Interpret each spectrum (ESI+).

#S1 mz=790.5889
59.0497=100 <C3H7O+>
117.0911=37 <C6H13O2+>
175.1330=14 <C9H19O3+>
57.0340=7 <C3H5O+>
115.0755=5 <C6H11O2+>
233.1749=4
447.3477=3
ID: [M+NH4]+ of C39H80O14, probably CC(O)COC(C)COC(C)COC(C)COC(C)COC(C)COC(C)COC(C)COC(C)COC(C)COC(C)COC(C)COC(C)CO. Class: Organooxygen compounds. Observed at 244 s.
Ranked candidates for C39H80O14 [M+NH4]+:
  CC(O)COC(C)COC(C)COC(C)COC(C)COC(C)COC(C)COC(C)COC(C)COC(C)COC(C)COC(C)COC(C)CO 77%
  other 23%

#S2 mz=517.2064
149.0598=100 <C9H9O2+>
105.0336=16 <C7H5O+>
193.0860=12 <C11H13O3+>
150.0632=9
113.0597=5 <C6H9O2+>
ID: Best ion formula, uncertain: C27H33O10+. Class: Benzene and substituted derivatives. Observed at 245 s.

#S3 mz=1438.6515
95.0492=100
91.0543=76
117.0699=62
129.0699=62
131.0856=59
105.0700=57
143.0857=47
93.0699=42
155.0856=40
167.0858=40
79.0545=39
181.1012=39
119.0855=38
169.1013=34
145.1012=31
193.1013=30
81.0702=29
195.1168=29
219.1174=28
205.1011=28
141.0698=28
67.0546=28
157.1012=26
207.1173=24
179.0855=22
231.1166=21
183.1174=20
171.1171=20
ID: Fragments with one fitting formula: 171.1171 C13H15+, 169.1013 C13H13+, 157.1012 C12H13+, 155.0856 C12H11+, 145.1012 C11H13+, 143.0857 C11H11+, 141.0698 C11H9+, 131.0856 C10H11+, 129.0699 C10H9+, 119.0855 C9H11+, 117.0699 C9H9+, 105.0700 C8H9+, 95.0492 C6H7O+, 93.0699 C7H9+, 91.0543 C7H7+, 81.0702 C6H9+, 79.0545 C6H7+, 67.0546 C5H7+. Commonly read as 91.0543 (benzyl or tropylium), though other structures fit. No formula scored well. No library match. Observed at 245 s.

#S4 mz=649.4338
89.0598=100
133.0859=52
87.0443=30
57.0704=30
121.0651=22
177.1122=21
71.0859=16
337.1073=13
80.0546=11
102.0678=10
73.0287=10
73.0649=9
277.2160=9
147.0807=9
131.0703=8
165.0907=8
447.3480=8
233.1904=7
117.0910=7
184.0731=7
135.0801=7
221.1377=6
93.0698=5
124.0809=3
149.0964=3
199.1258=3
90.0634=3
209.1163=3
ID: Fragments with one fitting formula: 133.0859 C6H13O3+, 131.0703 C6H11O3+, 121.0651 C8H9O+, 117.0910 C6H13O2+, 89.0598 C4H9O2+, 87.0443 C4H7O2+, 73.0649 C4H9O+, 73.0287 C3H5O2+, 71.0859 C5H11+, 57.0704 C4H9+. Commonly read as 133.0859 (polyethylene glycol unit), 89.0598 (polyethylene glycol unit), though other structures fit. Formula candidates: C37H61O9+, score 0.12. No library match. Observed at 247 s.

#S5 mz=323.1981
136.9999=100 <C3H6O4P+ (C12H26O lost)>
211.0731=23 <C7H16O5P+ (C8H16 lost)>
155.0105=14 <C3H8O5P+ (C12H24 lost)>
267.1353=8 <C11H24O5P+ (C4H8 lost)>
193.0625=5 <C7H14O4P+ (C8H18O lost)>
138.0033=3
323.1977=3 <precursor>
ID: [M+H]+ of C15H31O5P, probably butyl 3-dibutoxyphosphorylpropanoate, CCCCOC(=O)CCP(=O)(OCCCC)OCCCC. Class: Organic phosphonic acids and derivatives. Observed at 247 s.
Ranked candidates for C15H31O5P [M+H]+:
  butyl 3-dibutoxyphosphorylpropanoate, CCCCOC(=O)CCP(=O)(OCCCC)OCCCC 73%
  other 27%

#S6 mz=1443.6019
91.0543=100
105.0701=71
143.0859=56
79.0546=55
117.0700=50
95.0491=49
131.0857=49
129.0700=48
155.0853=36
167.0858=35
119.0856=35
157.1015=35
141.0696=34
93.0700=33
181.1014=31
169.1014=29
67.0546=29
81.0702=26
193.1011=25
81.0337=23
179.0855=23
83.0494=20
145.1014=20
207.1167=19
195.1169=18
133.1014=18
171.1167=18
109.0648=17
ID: Fragments with one fitting formula: 171.1167 C13H15+, 169.1014 C13H13+, 157.1015 C12H13+, 155.0853 C12H11+, 145.1014 C11H13+, 143.0859 C11H11+, 141.0696 C11H9+, 133.1014 C10H13+, 131.0857 C10H11+, 129.0700 C10H9+, 119.0856 C9H11+, 117.0700 C9H9+, 109.0648 C7H9O+, 105.0701 C8H9+, 95.0491 C6H7O+, 93.0700 C7H9+, 91.0543 C7H7+, 83.0494 C5H7O+, 81.0702 C6H9+, 81.0337 C5H5O+, 79.0546 C6H7+, 67.0546 C5H7+. Commonly read as 91.0543 (benzyl or tropylium), though other structures fit. No formula scored well. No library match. Observed at 246 s.

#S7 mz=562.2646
149.0599=100 <C9H9O2+>
193.0860=25 <C11H13O3+>
492.4052=17
105.0336=10 <C7H5O+>
150.0631=9
89.0599=6 <C4H9O2+>
493.4073=5
307.1172=4 <C16H19O6+>
194.0892=3
227.1281=3
ID: Best ion formula, uncertain: C29H40NO10+. Observed at 245 s.

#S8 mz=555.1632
89.0598=100 <C4H9O2+>
555.1614=66 <precursor>
133.0859=49 <C6H13O3+>
87.0444=48 <C4H7O2+>
59.0496=47 <C3H7O+>
71.0859=35 <C5H11+>
125.0959=32 <C8H13O+>
107.0854=28 <C8H11+>
121.0649=27 <C8H9O+>
57.0703=25 <C4H9+>
149.0603=25 <C9H9O2+>
127.1115=21 <C8H15O+>
73.0287=19 <C3H5O2+>
93.0698=18 <C7H9+>
71.0495=18 <C4H7O+>
95.0855=17 <C7H11+>
143.1067=17 <C8H15O2+>
85.1013=16 <C6H13+>
109.0648=16 <C7H9O+>
81.0698=16 <C6H9+>
177.1120=16 <C8H17O4+>
133.1013=16 <C10H13+>
109.1013=15 <C8H13+>
123.0804=14 <C8H11O+>
97.1012=14 <C7H13+>
149.0957=14 <C10H13O+>
447.3459=14
73.0651=14 <C4H9O+>
ID: Best ion formula, uncertain: C27H32KO10+. Another ion of the same compound would help confirm this. Observed at 246 s.

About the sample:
Species: Homo sapiens
MS platform: Q Exactive
This injection: time: day 2; extract: ethanol-water (9:1); method: C18 reverse phase, positive ESI, Q Exactive; material: oral cavity swab
Accession: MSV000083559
